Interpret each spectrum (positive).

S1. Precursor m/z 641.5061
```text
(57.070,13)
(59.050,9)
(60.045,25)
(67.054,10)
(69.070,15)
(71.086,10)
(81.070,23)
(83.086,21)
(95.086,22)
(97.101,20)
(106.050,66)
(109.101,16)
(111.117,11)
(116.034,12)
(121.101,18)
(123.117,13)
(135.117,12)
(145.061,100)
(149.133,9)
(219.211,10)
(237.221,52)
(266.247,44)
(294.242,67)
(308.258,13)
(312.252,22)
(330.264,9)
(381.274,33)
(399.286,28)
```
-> Ion C36H69N2O7+, likely [M+H]+ of C36H68N2O7; structure open. Confidence 0.98. Retention 400 s.
Candidates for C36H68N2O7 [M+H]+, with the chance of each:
CC(C)CCCCCCCCCCCC(=O)OC(CCCCCCCCCCC(C)C)CC(=O)NCC(=O)NC(CO)C(=O)O: 10%
Topostin D (D640), CCCCCCCCCCCCCC(CC(=O)NCC(=O)NC(CO)C(=O)O)OC(=O)CCCCCCCCCCCC(C)C: 8%
something else: 82%

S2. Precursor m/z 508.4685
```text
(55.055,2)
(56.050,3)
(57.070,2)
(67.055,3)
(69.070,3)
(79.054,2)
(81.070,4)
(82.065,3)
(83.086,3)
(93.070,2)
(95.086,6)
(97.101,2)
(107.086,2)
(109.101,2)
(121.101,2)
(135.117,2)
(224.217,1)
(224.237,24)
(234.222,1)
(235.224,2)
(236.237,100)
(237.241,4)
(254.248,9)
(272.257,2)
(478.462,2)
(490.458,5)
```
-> Ion formula probably C32H62NO3+. This scan alone may not settle the call. Confidence 0.70. Retention 400 s.

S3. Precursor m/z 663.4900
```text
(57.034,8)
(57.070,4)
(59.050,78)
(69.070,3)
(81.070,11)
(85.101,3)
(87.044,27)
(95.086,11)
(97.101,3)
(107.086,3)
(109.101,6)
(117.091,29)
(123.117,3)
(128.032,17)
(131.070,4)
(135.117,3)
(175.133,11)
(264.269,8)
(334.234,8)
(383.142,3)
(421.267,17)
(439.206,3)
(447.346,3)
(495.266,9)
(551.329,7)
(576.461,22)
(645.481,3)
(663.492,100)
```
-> Ion formula probably C36H68N2NaO7+. Confidence 0.66. Retention 400 s.
Candidates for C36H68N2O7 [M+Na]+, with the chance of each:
CC(C)CCCCCCCCCCCC(=O)OC(CCCCCCCCCCC(C)C)CC(=O)NCC(=O)NC(CO)C(=O)O: 14%
Topostin D (D640), CCCCCCCCCCCCCC(CC(=O)NCC(=O)NC(CO)C(=O)O)OC(=O)CCCCCCCCCCCC(C)C: 4%
something else: 82%

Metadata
Organism or sample type: Homo sapiens
MS platform: Q Exactive
Material: feces
Extract: ethanol-water (9:1)
Clinical group: healthy
Method: C18 positive ESI, Q Exactive
Dataset: Amerindians UrbanizationGradient
